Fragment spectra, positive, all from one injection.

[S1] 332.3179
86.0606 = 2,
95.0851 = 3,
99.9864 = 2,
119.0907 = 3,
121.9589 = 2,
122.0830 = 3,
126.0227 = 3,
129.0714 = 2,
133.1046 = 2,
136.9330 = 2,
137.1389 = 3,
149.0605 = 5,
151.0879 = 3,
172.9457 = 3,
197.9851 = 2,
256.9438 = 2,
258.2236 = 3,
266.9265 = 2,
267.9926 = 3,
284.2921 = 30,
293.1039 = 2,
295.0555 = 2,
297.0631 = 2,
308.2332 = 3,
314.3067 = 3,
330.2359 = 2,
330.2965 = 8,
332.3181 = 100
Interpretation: Ion formula probably C19H42NO3+. A better scan would help confirm this. Retention time: 3.8 min.

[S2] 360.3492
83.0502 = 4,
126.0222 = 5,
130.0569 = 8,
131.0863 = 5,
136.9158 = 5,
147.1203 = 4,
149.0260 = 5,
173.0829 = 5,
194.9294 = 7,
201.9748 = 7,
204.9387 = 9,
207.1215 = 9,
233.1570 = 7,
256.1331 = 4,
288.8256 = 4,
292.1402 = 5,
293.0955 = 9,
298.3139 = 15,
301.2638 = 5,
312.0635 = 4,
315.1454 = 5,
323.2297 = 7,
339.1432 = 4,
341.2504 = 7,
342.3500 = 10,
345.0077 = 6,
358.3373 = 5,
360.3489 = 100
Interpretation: Ion formula probably C21H46NO3+. A better scan would help confirm this. Retention time: 3.8 min.

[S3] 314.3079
100.0747 = 3,
149.0617 = 3,
187.1132 = 3,
296.2965 = 100 [C19H38NO+ (H2O lost)],
297.3002 = 19,
298.3041 = 2,
314.3065 = 91 [C19H40NO2+ (precursor)]
Interpretation: Ion formula probably C19H40NO2+. A better scan would help confirm this. Confidence 0.80. Retention time: 3.8 min.

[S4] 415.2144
119.0867 = 100 [C9H11+],
120.0875 = 22,
121.1024 = 8 [C9H13+],
129.0567 = 5,
131.0736 = 5,
133.0653 = 20 [C9H9O+],
135.0810 = 10 [C9H11O+],
140.0704 = 7,
214.9558 = 6,
247.1896 = 6,
256.0728 = 5,
256.9799 = 6,
280.8669 = 5,
281.1385 = 7,
282.1003 = 7,
283.2190 = 5,
309.1811 = 5,
315.1288 = 8,
332.1376 = 6,
333.1889 = 5 [C23H25O2+ (CH6O4 lost)],
333.9292 = 7,
335.8766 = 5,
348.6530 = 6,
353.9945 = 7,
367.1954 = 15 [C23H27O4+ (CH4O2 lost)],
413.2155 = 12,
413.2667 = 6,
415.2177 = 13 [C24H31O6+ (precursor)]
Interpretation: Ion formula probably C24H31O6+. Confidence 0.57. Retention time: 3.8 min.

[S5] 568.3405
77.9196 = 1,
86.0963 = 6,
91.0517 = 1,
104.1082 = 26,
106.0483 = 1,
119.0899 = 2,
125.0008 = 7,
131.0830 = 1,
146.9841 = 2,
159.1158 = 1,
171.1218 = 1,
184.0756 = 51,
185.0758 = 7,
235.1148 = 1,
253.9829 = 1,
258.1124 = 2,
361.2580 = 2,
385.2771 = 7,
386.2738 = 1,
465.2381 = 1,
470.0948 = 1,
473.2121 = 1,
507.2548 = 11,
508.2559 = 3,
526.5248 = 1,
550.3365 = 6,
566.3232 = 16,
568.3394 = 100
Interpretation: By mass alone: 104.1082 C5H14NO+, 86.0963 C5H12N+. Retention time: 3.8 min.

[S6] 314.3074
105.0295 = 2,
123.1175 = 3,
149.0577 = 3,
187.1148 = 6,
254.2890 = 2,
268.2789 = 2,
296.2979 = 100 [C19H38NO+ (H2O lost)],
297.2620 = 2,
297.3000 = 21,
314.3075 = 94 [C19H40NO2+ (precursor)]
Interpretation: Ion formula probably C19H40NO2+. A better scan would help confirm this. Confidence 0.81. Retention time: 3.9 min.

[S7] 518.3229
86.0973 = 14 [C5H12N+],
95.0111 = 3 [C3H4NaO2+],
104.1082 = 6 [C5H14NO+],
110.1060 = 3,
146.9821 = 30 [C2H5NaO4P+],
164.9980 = 3,
169.1070 = 3,
184.0719 = 15,
184.9451 = 3,
192.9491 = 3,
212.0370 = 3,
223.0121 = 3,
240.1024 = 4,
257.2527 = 5,
259.0382 = 3,
279.8400 = 3,
313.2736 = 16,
314.2784 = 8,
405.1649 = 3,
415.1283 = 3,
418.7894 = 3,
427.9375 = 3,
459.2503 = 35 [C21H41NaO7P+ (C3H9N lost)],
460.2422 = 4,
489.9563 = 5,
515.3164 = 6,
515.8141 = 7,
518.3248 = 100 [C24H50NNaO7P+ (precursor)]
Interpretation: Likely the lipid LPC 16:0 (C24H50NO7P, [M+Na]+). Confidence 0.80. Retention time: 3.9 min.

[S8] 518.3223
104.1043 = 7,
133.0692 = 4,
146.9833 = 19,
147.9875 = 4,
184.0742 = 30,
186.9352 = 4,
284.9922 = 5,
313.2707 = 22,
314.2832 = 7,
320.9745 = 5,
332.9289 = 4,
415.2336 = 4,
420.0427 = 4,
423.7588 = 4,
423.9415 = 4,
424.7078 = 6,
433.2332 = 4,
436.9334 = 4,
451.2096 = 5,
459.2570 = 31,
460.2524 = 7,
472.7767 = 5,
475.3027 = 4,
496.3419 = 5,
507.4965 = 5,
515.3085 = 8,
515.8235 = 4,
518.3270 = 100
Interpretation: Ion formula probably C24H50NNaO7P+. Retention time: 4.0 min.

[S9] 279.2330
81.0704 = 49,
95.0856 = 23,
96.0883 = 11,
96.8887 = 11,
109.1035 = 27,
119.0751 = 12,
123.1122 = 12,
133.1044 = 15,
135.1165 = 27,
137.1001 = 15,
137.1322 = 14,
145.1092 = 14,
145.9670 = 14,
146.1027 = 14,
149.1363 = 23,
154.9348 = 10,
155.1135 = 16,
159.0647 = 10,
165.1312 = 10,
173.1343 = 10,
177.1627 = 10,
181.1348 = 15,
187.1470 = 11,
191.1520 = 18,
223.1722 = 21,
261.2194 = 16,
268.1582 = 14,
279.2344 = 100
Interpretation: The ion is C18H31O2+. Retention time: 4.0 min.

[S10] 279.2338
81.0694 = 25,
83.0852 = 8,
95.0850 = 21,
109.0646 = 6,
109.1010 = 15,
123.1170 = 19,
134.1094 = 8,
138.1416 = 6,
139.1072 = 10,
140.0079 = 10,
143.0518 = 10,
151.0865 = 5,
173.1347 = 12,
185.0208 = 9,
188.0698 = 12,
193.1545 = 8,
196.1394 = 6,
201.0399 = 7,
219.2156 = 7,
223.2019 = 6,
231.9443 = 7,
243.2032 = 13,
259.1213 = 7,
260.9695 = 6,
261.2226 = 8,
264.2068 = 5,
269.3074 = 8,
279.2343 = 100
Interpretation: Ion formula probably C18H31O2+. Retention time: 4.0 min.

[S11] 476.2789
119.0835 = 3,
171.1200 = 4,
175.0647 = 5,
177.0326 = 3,
185.1421 = 4,
194.9858 = 6,
195.0094 = 10,
264.1344 = 4 [C9H24NNaO4P+],
313.2782 = 19,
314.2778 = 8,
316.0960 = 4,
326.0563 = 5,
335.2190 = 4,
352.2361 = 5,
356.9849 = 4,
404.1074 = 4,
405.1729 = 4,
410.1794 = 4,
415.2250 = 10 [C19H37NaO6P+ (C2H7NO lost)],
423.1865 = 6,
433.2342 = 63 [C19H39NaO7P+ (C2H5N lost)],
434.2340 = 17,
440.9464 = 4,
442.7417 = 4,
452.7580 = 4,
473.2633 = 17,
473.7151 = 4,
476.2790 = 100 [C21H44NNaO7P+ (precursor)]
Interpretation: Likely the lipid LPE 16:0 (C21H44NO7P, [M+Na]+). Confidence 0.79. Retention time: 4.0 min.

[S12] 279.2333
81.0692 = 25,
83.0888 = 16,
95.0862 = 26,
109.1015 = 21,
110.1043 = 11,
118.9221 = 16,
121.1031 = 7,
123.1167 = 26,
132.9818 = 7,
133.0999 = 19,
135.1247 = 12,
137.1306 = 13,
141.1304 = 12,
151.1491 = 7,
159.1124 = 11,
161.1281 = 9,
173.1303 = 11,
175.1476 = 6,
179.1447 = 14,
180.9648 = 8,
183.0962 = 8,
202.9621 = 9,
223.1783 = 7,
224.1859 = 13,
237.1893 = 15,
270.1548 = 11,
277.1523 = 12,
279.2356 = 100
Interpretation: The ion is C18H31O2+. Retention time: 4.1 min.

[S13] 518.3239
86.0974 = 6 [C5H12N+],
104.1076 = 38 [C5H14NO+],
105.1084 = 3,
125.0027 = 2,
146.9836 = 10 [C2H5NaO4P+],
162.9463 = 3,
180.9582 = 3,
184.0732 = 2,
198.9684 = 2,
216.9799 = 3,
313.2747 = 12 [C19H37O3+],
314.2799 = 2,
415.2216 = 1,
459.2499 = 63 [C21H41NaO7P+ (C3H9N lost)],
460.2524 = 11,
461.2591 = 2,
478.2675 = 2,
478.3295 = 7,
479.3343 = 1,
496.3415 = 2,
515.3162 = 36,
515.8179 = 28,
516.3192 = 9,
516.8188 = 4,
518.3235 = 100 [C24H50NNaO7P+ (precursor)]
Interpretation: Tentatively the lipid LPC 16:0 (C24H50NO7P, [M+Na]+). Confidence 0.50. Retention time: 4.1 min.

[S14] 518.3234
86.0972 = 4 [C5H12N+],
87.1012 = 2,
104.1079 = 38 [C5H14NO+],
105.1117 = 3,
146.9834 = 11 [C2H5NaO4P+],
162.9473 = 3,
180.9625 = 2,
184.0748 = 9,
190.9686 = 2,
198.9691 = 4,
212.0517 = 2,
216.9799 = 2,
240.1018 = 2,
313.2762 = 9 [C19H37O3+],
350.1812 = 2,
415.2222 = 2,
449.2008 = 1,
459.2519 = 54 [C21H41NaO7P+ (C3H9N lost)],
460.2527 = 12,
467.2039 = 2,
478.2650 = 2,
478.3297 = 6,
479.3324 = 2,
515.3162 = 45,
515.8184 = 27,
516.3173 = 13,
516.8127 = 3,
518.3237 = 100 [C24H50NNaO7P+ (precursor)]
Interpretation: Likely the lipid LPC 16:0 (C24H50NO7P, [M+Na]+). Confidence 0.89. Retention time: 4.1 min.

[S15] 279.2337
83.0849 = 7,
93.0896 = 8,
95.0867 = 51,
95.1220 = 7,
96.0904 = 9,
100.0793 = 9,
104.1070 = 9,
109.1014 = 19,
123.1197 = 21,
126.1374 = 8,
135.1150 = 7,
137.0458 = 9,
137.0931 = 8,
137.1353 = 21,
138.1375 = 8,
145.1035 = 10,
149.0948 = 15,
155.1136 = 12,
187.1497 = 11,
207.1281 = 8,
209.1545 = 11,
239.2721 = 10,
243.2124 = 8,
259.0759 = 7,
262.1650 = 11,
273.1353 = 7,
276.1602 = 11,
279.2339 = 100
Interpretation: The ion is C18H31O2+. Retention time: 4.1 min.

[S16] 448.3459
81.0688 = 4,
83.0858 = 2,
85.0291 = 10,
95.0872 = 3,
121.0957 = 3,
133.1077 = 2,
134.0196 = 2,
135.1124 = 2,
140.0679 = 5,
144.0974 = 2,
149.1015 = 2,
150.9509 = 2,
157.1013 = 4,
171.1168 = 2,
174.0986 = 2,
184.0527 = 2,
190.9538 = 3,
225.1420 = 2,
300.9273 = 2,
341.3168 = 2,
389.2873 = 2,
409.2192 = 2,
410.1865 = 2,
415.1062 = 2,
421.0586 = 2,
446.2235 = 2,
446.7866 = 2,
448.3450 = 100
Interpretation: The ion is C27H46NO4+. A better scan would help confirm this. Retention time: 4.1 min.

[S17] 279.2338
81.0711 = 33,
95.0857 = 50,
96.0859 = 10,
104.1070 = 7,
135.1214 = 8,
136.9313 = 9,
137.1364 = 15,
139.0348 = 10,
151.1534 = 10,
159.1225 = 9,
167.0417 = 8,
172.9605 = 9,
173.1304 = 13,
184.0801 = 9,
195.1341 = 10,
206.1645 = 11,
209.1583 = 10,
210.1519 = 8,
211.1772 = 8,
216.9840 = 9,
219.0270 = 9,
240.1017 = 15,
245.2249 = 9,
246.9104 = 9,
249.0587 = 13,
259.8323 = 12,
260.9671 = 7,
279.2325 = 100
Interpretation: Ion formula probably C18H31O2+. Retention time: 4.2 min.

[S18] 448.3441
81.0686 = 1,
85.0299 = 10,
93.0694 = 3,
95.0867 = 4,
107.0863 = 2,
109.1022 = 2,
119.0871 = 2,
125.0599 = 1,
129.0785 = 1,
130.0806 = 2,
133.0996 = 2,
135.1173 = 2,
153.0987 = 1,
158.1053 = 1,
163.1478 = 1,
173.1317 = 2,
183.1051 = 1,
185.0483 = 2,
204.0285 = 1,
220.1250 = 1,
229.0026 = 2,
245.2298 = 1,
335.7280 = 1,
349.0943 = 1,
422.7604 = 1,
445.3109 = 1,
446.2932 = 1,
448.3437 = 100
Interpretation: The ion is C27H46NO4+. Retention time: 4.2 min.

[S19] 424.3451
83.0937 = 2,
84.0880 = 1,
85.0288 = 20 [C4H5O2+],
119.0876 = 1,
125.0068 = 1,
135.1162 = 1,
144.0838 = 1,
144.1053 = 3,
145.1113 = 1,
184.0743 = 3 [C9H12O4+•],
189.1686 = 1,
208.0322 = 1,
215.0294 = 2,
215.0566 = 1,
267.8401 = 1,
311.2580 = 1,
314.0744 = 1,
330.2488 = 1,
336.1989 = 3,
349.1248 = 1,
353.1947 = 2,
390.9989 = 1,
403.1451 = 1,
414.7561 = 2,
422.2306 = 2,
422.3884 = 1,
422.7613 = 2,
424.3445 = 100 [C25H46NO4+ (precursor)]
Interpretation: Ion formula probably C25H46NO4+. A better scan would help confirm this. Confidence 0.89. Retention time: 4.2 min.

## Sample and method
Sample origin: Mus musculus
Acquired on: Bruker impact HD (Q-TOF)
Preparation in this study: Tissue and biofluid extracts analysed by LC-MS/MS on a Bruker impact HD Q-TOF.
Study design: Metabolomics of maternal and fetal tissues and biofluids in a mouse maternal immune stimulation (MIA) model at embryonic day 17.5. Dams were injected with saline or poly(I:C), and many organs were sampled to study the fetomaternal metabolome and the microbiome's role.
This injection: time: embryonic day 17.5; treatment: saline (vehicle control); material: fetal brain
Dataset: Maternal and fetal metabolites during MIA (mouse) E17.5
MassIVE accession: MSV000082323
